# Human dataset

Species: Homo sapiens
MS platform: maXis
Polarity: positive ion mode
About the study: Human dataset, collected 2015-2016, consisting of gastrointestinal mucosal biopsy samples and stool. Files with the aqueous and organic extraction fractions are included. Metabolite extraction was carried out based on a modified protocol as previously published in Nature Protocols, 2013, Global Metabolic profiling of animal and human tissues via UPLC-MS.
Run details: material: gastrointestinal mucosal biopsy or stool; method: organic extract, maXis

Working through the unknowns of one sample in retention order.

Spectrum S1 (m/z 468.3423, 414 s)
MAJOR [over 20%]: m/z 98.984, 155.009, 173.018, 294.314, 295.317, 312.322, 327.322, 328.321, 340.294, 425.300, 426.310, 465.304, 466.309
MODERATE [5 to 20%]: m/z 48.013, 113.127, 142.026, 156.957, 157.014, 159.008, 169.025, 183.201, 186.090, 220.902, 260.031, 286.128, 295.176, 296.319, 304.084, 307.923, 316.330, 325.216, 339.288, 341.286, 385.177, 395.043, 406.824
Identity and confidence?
Probably LPE O-18:0, C23H50NO6P, as [M+H]+. This scan alone may not settle the call.
Annotated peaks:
  425.300 = C21H46O6P+
  339.288 = C21H39O3+
  328.321 = C20H42NO2+
  327.322 = C21H43O2+
  312.322 = C20H42NO+
  294.314 = C20H40N+
  169.025 = C4H10O5P+
  155.009 = C3H8O5P+
  142.026 = C2H9NO4P+
  98.984 = H4O4P+

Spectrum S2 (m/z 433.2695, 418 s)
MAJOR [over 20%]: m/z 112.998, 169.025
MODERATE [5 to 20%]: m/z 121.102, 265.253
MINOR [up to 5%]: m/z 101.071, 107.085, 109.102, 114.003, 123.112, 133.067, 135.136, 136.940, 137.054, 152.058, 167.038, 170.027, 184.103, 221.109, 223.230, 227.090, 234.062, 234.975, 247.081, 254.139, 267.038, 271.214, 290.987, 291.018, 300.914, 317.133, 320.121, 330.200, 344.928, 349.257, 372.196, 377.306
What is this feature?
Tentative composition C22H42O6P+. This scan alone may not settle the call.
Structure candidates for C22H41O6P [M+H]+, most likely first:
  0.15 CCCCCCCCC=CCCCCCCCC(=O)OCC1COP(=O)(OC)O1
  0.85 something else
Annotated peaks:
  265.253 = C18H33O+
  169.025 = C4H10O5P+
  121.102 = C9H13+
  112.998 = CH6O4P+

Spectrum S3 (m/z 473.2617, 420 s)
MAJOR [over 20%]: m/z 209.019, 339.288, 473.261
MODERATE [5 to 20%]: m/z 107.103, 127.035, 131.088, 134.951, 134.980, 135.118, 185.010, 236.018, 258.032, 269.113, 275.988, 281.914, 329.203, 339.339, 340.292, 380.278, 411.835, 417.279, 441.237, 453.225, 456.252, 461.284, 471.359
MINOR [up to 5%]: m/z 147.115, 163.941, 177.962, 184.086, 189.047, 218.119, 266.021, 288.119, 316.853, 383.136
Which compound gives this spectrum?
Tentative composition C22H43NaO7P+. This scan alone may not settle the call.

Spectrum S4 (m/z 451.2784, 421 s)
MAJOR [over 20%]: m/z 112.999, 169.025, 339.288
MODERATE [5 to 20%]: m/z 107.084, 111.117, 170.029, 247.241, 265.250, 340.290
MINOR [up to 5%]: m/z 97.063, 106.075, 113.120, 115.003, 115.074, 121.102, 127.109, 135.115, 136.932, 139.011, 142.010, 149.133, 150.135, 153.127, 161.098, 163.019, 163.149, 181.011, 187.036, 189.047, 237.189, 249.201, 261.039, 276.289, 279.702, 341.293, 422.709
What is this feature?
C22H44O7P+; most likely C22H43O7P as [M+H]+. No structure assigned.
Structure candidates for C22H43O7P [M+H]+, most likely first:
  0.30 CCCCCCCCC=CCCCCCCCC(=O)OCC(O)COP(=O)(O)OC
  0.08 CCCCCCCCC=CCCCCCCCC(=O)OC(CO)COP(=O)(O)OC
  0.62 something else
Annotated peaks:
  339.288 = C21H39O3+
  265.250 = C18H33O+
  247.241 = C18H31+
  169.025 = C4H10O5P+
  149.133 = C11H17+
  121.102 = C9H13+
  112.999 = CH6O4P+
  111.117 = C8H15+
  107.084 = C8H11+

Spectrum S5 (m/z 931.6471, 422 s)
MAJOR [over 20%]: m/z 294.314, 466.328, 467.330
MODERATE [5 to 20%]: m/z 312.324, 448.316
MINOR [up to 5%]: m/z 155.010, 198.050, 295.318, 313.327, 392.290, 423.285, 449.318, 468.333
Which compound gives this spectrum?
Tentative composition C46H97N2O12P2+.
Annotated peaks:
  312.324 = C20H42NO+
  294.314 = C20H40N+

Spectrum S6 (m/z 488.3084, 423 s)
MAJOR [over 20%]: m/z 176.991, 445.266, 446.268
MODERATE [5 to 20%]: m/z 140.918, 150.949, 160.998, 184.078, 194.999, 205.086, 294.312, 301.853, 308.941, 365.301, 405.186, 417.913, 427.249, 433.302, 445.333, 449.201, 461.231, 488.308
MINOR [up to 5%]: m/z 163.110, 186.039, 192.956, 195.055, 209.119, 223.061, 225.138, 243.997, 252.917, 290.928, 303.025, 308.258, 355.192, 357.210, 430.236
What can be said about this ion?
Probably LPE O-18:1, C23H48NO6P, as [M+Na]+.
Annotated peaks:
  488.308 = C23H48NNaO6P+ (precursor)
  445.266 = C21H43NaO6P+
  365.301 = C21H42NaO3+
  308.258 = C19H34NO2+
  294.312 = C20H40N+
  205.086 = C12H13O3+
  176.991 = C3H7NaO5P+

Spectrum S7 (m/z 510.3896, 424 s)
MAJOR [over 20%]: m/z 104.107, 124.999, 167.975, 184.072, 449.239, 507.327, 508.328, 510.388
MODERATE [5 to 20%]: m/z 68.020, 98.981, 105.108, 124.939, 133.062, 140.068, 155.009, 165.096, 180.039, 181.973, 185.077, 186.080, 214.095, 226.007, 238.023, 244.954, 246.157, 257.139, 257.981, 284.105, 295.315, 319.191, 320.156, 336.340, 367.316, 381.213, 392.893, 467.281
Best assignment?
Ion formula C26H57NO6P+; adduct and structure open.

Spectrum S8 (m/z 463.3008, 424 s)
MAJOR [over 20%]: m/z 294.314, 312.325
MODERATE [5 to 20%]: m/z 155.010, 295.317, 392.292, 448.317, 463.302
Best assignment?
Ion formula C25H44NaO6+; adduct and structure open. This ion alone may not settle the call.

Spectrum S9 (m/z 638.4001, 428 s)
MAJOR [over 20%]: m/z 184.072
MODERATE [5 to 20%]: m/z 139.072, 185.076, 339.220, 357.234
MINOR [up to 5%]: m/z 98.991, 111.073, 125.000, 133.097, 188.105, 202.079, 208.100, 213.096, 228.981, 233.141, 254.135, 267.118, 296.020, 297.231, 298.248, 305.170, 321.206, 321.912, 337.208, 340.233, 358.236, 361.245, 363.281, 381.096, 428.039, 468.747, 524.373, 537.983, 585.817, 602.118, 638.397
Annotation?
A weak lead: PS 25:0, C31H60NO10P, [M+H]+.
Annotated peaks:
  638.397 = C31H61NO10P+ (precursor)
  340.233 = C15H34NO7+
  184.072 = C5H15NO4P+
  125.000 = C2H6O4P+

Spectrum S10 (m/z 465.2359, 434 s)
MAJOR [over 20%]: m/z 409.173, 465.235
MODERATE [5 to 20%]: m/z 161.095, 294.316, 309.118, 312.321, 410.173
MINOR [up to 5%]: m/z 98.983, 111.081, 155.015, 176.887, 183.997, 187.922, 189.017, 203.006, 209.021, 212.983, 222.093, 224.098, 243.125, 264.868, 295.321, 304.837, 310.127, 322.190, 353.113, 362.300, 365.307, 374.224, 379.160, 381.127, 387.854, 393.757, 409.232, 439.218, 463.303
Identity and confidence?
Tentative composition C25H34N2NaO5+. This ion alone may not settle the call.
Annotated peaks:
  465.235 = C25H34N2NaO5+ (precursor)
  409.232 = C24H34NaO4+
  409.173 = C21H26N2NaO5+
  379.160 = C20H24N2NaO4+
  309.118 = C16H18N2NaO3+
  161.095 = C11H13O+
  111.081 = C7H11O+

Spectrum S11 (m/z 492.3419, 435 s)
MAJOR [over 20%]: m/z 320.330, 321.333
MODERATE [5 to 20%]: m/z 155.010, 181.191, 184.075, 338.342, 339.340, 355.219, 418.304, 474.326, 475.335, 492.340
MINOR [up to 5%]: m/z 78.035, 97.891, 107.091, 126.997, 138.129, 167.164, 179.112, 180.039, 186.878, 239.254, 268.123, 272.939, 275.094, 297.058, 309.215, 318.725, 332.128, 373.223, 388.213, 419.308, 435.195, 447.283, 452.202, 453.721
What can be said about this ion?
Tentative composition C25H51NO6P+. Class: Glycerophospholipids.
Annotated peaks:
  492.340 = C25H51NO6P+ (precursor)
  418.304 = C22H45NO4P+
  338.342 = C22H44NO+
  320.330 = C22H42N+
  184.075 = C12H10NO+
  155.010 = C3H8O5P+

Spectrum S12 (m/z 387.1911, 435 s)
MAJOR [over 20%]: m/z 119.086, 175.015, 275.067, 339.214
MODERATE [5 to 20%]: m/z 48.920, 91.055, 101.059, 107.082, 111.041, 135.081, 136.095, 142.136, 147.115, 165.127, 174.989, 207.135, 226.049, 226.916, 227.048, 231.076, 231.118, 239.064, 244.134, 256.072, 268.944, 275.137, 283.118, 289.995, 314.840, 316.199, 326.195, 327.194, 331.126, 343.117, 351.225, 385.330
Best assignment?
C21H27N2O5+; most likely C21H26N2O5 as [M+H]+. No structure assigned. This scan alone may not settle the call.
Structure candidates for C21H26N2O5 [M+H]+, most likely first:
  0.16 C#CCCCCC(=O)NC(=O)CC(NC(=O)CCc1ccc(C)cc1)C(=O)O
  0.84 something else
Annotated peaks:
  331.126 = C17H19N2O5+
  275.137 = C15H19N2O3+
  275.067 = C13H11N2O5+
  244.134 = C15H18NO2+
  239.064 = C10H11N2O5+
  231.076 = C12H11N2O3+
  226.049 = C13H8NO3+
  207.135 = C8H19N2O4+
  165.127 = C11H17O+
  147.115 = C11H15+
  136.095 = C5H14NO3+
  135.081 = C9H11O+
  119.086 = C9H11+
  107.082 = C3H11N2O2+
  101.059 = C5H9O2+
  91.055 = C7H7+

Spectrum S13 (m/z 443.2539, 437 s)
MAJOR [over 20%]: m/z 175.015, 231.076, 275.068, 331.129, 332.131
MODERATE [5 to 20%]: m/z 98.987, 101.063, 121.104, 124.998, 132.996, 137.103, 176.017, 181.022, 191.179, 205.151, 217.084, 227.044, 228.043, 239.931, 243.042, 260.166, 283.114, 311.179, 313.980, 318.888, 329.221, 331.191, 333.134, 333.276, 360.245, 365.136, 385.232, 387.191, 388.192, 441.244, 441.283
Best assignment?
Tentative composition C25H35N2O5+. This scan alone may not settle the call.
Annotated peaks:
  387.191 = C21H27N2O5+
  385.232 = C24H33O4+
  331.191 = C20H27O4+
  331.129 = C17H19N2O5+
  329.221 = C20H29N2O2+
  311.179 = C24H23+
  231.076 = C12H11N2O3+
  227.044 = C12H7N2O3+
  217.084 = C13H13O3+
  191.179 = C14H23+
  181.022 = C7H5N2O4+
  124.998 = C4HN2O3+

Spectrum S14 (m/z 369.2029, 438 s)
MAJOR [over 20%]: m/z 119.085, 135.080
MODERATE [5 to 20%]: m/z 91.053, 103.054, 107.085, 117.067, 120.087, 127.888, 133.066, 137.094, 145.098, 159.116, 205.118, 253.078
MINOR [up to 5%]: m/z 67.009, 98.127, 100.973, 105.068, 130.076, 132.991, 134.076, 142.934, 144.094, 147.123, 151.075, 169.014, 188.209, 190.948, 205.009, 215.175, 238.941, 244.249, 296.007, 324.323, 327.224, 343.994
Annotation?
Ion formula C23H29O4+; adduct and structure open. This scan alone may not settle the call.
Annotated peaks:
  159.116 = C12H15+
  151.075 = C9H11O2+
  135.080 = C9H11O+
  133.066 = C9H9O+
  119.085 = C9H11+
  107.085 = C8H11+
  105.068 = C8H9+
  103.054 = C8H7+
  91.053 = C7H7+

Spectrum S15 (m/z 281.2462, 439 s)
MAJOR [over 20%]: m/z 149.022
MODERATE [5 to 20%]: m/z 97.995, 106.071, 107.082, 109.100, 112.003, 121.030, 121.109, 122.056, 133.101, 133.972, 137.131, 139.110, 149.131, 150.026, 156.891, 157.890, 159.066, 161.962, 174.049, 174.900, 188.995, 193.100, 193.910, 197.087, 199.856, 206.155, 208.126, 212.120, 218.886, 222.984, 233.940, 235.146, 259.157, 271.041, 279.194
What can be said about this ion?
Tentative composition C18H33O2+. This scan alone may not settle the call. Much of the strong signal is not assigned to this ion.

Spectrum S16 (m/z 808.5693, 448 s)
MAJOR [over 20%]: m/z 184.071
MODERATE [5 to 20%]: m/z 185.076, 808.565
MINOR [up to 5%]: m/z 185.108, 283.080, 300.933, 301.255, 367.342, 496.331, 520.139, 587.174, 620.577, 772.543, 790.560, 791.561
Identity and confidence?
Tentative composition C42H83NO11P+.
Structure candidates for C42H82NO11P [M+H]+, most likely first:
  0.19 CCCCCCCCCCCCCCCC(=O)OCC(COP(=O)([O-])OCC[N+](C)(C)C)OC(=O)CCCCCCCC1OOC(CCCCCCCC)O1
  0.81 something else
Annotated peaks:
  808.565 = C42H83NO11P+ (precursor)
  790.560 = C42H81NO10P+
  184.071 = C5H15NO4P+
